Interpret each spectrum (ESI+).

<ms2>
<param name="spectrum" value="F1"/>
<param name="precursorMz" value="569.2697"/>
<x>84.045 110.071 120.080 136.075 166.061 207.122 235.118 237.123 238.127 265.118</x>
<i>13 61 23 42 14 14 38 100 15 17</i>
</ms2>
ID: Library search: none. No formula scored well. Low-mass fragments fit 120.080 C8H10N+, 84.045 C4H6NO+. Retention 4.0 min.

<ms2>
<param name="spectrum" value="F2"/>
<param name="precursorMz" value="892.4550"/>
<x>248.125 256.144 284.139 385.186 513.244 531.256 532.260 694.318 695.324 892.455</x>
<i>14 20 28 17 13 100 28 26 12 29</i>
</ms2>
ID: Fragment formulas: 284.139 C16H18N3O2+, 256.144 C15H18N3O+. [M+H]+ of C44H61N9O11; probably CC(C)C(N)C(=O)NC(C(=O)NC(Cc1ccc(O)cc1)C(=O)N1CCCC1C(=O)NC(Cc1c[nH]c2ccccc12)C(=O)NC(C(=O)NC(CCC(N)=O)C(=O)O)C(C)O)C(C)C or a near isomer. Likely class: Polypeptides. Retention 4.0 min.
Possible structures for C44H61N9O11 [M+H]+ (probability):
- CC(C)C(N)C(=O)NC(C(=O)NC(Cc1ccc(O)cc1)C(=O)N1CCCC1C(=O)NC(Cc1c[nH]c2ccccc12)C(=O)NC(C(=O)NC(CCC(N)=O)C(=O)O)C(C)O)C(C)C: 0.77
- other: 0.23

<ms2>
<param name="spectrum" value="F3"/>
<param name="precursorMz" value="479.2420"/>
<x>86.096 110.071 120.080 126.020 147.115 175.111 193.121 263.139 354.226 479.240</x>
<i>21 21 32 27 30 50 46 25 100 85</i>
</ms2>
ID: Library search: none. No formula scored well. Low-mass fragments fit 120.080 C8H10N+, 110.071 C5H8N3+, 86.096 C5H12N+. Retention 3.9 min.

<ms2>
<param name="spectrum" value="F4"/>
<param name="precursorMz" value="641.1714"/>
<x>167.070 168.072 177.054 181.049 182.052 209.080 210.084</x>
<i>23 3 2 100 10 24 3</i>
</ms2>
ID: Main product ions: 209.080 C11H13O4+, 181.049 C9H9O4+, 167.070 C9H11O3+. Tentative composition C28H33O17+. Retention 4.1 min.

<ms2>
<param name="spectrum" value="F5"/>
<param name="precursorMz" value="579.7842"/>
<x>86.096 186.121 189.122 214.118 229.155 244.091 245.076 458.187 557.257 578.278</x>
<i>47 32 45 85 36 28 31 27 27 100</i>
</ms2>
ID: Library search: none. No formula scored well. Low-mass fragments fit 86.096 C5H12N+. Retention 3.7 min.

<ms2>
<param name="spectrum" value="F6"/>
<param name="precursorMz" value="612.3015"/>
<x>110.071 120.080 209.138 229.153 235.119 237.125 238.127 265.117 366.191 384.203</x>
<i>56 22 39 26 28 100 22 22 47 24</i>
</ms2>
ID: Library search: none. No formula scored well. Retention 3.8 min.

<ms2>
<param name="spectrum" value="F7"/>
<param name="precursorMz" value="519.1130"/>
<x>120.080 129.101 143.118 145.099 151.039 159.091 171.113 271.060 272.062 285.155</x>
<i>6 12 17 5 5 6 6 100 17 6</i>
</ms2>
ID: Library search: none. No formula scored well. Low-mass fragments fit 159.091 C10H11N2+, 143.118 C7H15N2O+, 120.080 C8H10N+. Retention 4.2 min.

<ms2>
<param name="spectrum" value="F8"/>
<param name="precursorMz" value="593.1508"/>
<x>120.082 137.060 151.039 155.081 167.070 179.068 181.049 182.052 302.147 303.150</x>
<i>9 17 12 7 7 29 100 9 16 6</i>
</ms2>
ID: Tentative composition C27H29O15+. Retention 4.2 min.

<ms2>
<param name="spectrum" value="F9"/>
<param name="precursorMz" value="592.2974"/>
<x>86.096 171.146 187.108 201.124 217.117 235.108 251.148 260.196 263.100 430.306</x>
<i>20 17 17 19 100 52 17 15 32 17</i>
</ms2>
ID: Likely formula C28H41N5O9 ([M+H]+, ion C28H42N5O9+). This scan alone may not settle the call. Retention 4.0 min.

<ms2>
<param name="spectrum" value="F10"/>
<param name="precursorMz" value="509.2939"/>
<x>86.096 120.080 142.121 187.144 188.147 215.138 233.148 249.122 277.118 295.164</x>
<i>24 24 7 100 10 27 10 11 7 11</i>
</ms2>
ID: Fragments: 215.138 C10H19N2O3+, 187.144 C9H19N2O2+, 120.080 C8H10N+. Likely formula C25H40N4O7 ([M+H]+, ion C25H41N4O7+). Retention 3.7 min.

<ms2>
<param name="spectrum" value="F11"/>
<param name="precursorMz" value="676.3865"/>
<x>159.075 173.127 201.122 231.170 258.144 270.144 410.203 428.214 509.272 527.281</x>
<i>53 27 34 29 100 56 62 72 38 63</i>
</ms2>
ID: Main product ions: 258.144 C11H20N3O4+, 201.122 C9H17N2O3+, 159.075 C6H11N2O3+. Tentative composition C29H54N7O11+. Retention 3.7 min.

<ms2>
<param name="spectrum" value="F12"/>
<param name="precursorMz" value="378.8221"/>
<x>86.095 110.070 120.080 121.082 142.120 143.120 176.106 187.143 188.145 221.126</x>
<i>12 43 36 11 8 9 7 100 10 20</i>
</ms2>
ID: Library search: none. No formula scored well. Low-mass fragments fit 110.070 C5H8N3+. Retention 3.8 min.

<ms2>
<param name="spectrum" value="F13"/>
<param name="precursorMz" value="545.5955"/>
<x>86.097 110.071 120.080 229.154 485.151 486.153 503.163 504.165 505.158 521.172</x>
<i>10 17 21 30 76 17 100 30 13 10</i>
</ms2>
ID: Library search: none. No formula scored well. Low-mass fragments fit 120.080 C8H10N+, 110.071 C5H8N3+, 86.097 C5H12N+. Retention 4.2 min.

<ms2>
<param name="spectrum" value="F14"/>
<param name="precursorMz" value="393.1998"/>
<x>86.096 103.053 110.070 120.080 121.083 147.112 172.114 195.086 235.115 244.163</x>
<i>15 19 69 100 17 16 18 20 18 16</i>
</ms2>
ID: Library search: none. Tentative formulas, best first: C19H26N6NaO2+ (91% of fragment height). Low-mass fragments fit 147.112 C6H15N2O2+, 120.080 C8H10N+, 103.053 C8H7+, 86.096 C5H12N+. Retention 3.7 min.

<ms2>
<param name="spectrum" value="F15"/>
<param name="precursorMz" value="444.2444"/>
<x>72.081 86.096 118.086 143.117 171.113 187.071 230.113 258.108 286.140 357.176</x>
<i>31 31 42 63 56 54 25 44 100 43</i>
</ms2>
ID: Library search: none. No formula scored well. Low-mass fragments fit 118.086 C5H12NO2+, 86.096 C5H12N+, 72.081 C4H10N+. Retention 3.7 min.

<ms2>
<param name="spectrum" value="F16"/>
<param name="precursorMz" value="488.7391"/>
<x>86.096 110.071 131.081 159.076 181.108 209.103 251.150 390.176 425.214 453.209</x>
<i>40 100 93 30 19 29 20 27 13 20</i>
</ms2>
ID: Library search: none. No formula scored well. Low-mass fragments fit 159.076 C6H11N2O3+, 131.081 C5H11N2O2+, 86.096 C5H12N+. Retention 3.7 min.

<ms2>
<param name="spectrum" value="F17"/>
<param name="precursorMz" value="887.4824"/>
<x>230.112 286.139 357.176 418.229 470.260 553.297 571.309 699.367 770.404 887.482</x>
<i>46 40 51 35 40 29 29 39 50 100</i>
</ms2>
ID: Tentative composition C38H67N10O14+. Retention 3.7 min.

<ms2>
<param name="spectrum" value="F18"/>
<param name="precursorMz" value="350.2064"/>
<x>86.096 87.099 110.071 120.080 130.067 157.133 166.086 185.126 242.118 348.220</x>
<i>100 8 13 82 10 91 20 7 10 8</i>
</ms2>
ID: [M+H]+ of C18H27N3O4; a weak lead is Ile-Ala-Phe, CCC(C)C(N)C(=O)NC(C)C(=O)NC(Cc1ccccc1)C(=O)O or something close to it. Retention 3.9 min.
Possible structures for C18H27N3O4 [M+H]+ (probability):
- Ile-Ala-Phe, CCC(C)C(N)C(=O)NC(C)C(=O)NC(Cc1ccccc1)C(=O)O: 0.70
- Leu-Ala-Phe, CC(C)CC(N)C(=O)NC(C)C(=O)NC(Cc1ccccc1)C(=O)O: 0.06
- other: 0.24

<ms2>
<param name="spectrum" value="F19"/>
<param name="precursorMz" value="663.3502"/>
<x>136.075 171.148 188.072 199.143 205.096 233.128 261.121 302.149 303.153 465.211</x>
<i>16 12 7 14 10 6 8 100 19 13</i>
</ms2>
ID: Fragment formulas: 302.149 C16H20N3O3+, 199.143 C10H19N2O2+, 136.075 C8H10NO+. [M+H]+ of C35H46N6O7; probably Tynorphin, CC(C)C(N)C(=O)NC(C(=O)NC(Cc1ccc(O)cc1)C(=O)N1CCCC1C(=O)NC(Cc1c[nH]c2ccccc12)C(=O)O)C(C)C or a near isomer. Retention 4.2 min.
Possible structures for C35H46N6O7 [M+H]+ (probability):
- Tynorphin, CC(C)C(N)C(=O)NC(C(=O)NC(Cc1ccc(O)cc1)C(=O)N1CCCC1C(=O)NC(Cc1c[nH]c2ccccc12)C(=O)O)C(C)C: 0.74
- other: 0.26

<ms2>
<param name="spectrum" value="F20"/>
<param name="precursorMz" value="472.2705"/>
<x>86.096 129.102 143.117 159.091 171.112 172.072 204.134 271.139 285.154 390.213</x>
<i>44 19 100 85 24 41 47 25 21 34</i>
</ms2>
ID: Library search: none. No formula scored well. Low-mass fragments fit 159.091 C10H11N2+, 86.096 C5H12N+. Retention 4.0 min.

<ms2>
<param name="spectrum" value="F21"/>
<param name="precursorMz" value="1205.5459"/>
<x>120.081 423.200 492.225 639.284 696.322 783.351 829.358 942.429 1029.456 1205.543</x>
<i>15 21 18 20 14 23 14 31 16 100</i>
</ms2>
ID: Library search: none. No formula scored well. Low-mass fragments fit 120.081 C8H10N+. Retention 4.2 min.

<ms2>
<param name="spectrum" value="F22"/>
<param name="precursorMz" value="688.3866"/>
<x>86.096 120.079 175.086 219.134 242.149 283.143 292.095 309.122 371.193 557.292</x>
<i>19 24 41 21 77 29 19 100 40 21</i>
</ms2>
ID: Main product ions: 309.122 C18H17N2O3+, 242.149 C11H20N3O3+, 175.086 C10H11N2O+. Tentative composition C30H54N7O11+. Retention 3.7 min.

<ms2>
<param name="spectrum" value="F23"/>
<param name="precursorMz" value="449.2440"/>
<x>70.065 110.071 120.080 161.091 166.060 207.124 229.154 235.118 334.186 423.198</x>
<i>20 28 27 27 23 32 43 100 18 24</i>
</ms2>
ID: Reads as magnesium adduct ion (MgC17H37N4O8+). Retention 4.0 min.

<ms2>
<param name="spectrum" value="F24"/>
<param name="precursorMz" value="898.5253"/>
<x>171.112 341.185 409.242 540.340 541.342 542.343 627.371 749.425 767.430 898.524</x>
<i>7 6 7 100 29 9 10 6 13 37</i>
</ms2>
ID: Tentative composition C41H72N9O13+. Retention 4.1 min.

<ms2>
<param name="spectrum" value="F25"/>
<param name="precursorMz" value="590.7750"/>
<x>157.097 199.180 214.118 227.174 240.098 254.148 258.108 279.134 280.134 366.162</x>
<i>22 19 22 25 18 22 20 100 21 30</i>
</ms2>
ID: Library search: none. No formula scored well. Retention 3.7 min.

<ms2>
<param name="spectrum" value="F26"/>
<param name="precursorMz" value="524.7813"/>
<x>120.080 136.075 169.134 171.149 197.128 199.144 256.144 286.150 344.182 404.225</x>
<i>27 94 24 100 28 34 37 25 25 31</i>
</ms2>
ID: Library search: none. No formula scored well. Low-mass fragments fit 171.149 C9H19N2O+, 169.134 C9H17N2O+, 120.080 C8H10N+. Retention 3.8 min.

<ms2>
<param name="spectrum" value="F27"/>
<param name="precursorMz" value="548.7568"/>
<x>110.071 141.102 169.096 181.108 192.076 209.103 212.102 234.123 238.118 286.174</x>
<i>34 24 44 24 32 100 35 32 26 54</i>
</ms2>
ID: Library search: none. No formula scored well. Low-mass fragments fit 110.071 C5H8N3+. Retention 3.8 min.

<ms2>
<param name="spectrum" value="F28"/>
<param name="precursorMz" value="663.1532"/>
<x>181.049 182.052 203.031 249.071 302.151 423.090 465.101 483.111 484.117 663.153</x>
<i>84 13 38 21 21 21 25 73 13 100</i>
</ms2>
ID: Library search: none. No formula scored well. Retention 4.1 min.

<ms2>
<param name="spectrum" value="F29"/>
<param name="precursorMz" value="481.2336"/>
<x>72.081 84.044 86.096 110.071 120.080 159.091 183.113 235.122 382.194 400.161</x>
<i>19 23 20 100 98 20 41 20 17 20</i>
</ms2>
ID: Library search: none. No formula scored well. Low-mass fragments fit 159.091 C10H11N2+, 120.080 C8H10N+, 86.096 C5H12N+, 84.044 C4H6NO+, 72.081 C4H10N+. Retention 3.9 min.

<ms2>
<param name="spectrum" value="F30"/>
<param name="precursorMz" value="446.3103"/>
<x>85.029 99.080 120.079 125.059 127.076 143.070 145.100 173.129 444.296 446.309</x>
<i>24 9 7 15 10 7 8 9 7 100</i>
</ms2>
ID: Likely formula C23H43NO7 ([M+H]+, ion C23H44NO7+). Retention 4.2 min.

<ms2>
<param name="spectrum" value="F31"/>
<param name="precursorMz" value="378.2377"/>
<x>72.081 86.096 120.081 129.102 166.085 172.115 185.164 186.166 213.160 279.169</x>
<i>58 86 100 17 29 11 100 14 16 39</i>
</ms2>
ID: [M+H]+ of C20H31N3O4; a weak lead is Val-Ile-Phe, CCC(C)C(NC(=O)C(N)C(C)C)C(=O)NC(Cc1ccccc1)C(=O)O or something close to it. Retention 4.0 min.
Possible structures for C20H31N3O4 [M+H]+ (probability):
- Val-Leu-Phe, CC(C)CC(NC(=O)C(N)C(C)C)C(=O)NC(Cc1ccccc1)C(=O)O: 0.19
- Val-Ile-Phe, CCC(C)C(NC(=O)C(N)C(C)C)C(=O)NC(Cc1ccccc1)C(=O)O: 0.08
- other: 0.73

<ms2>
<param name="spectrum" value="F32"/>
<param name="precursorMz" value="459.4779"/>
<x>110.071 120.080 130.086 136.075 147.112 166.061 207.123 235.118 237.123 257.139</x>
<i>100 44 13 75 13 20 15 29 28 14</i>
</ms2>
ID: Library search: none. No formula scored well. Low-mass fragments fit 120.080 C8H10N+, 110.071 C5H8N3+. Retention 3.8 min.

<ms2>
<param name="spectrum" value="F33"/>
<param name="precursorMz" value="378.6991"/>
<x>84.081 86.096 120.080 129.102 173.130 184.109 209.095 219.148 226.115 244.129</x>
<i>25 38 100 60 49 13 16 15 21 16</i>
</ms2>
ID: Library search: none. No formula scored well. Low-mass fragments fit 120.080 C8H10N+, 86.096 C5H12N+, 84.081 C5H10N+. Retention 4.0 min.

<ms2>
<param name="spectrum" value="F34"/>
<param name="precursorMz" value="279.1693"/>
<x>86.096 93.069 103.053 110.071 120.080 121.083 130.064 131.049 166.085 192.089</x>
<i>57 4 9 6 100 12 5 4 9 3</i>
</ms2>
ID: Fragments: 166.085 C9H12NO2+, 130.064 C9H8N+, 120.080 C8H10N+, 103.053 C8H7+, 86.096 C5H12N+. [M+H]+ of C15H22N2O3; a weak lead is H-Phe-Leu-OH, CC(C)CC(NC(=O)C(N)Cc1ccccc1)C(=O)O or something close to it. Retention 3.7 min.

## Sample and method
Species: Acinonyx jubatus
MS platform: maXis
This injection: method: C18 positive ESI maXis; health: healthy; material: feces; treatment: diet change to new meat diet
Title: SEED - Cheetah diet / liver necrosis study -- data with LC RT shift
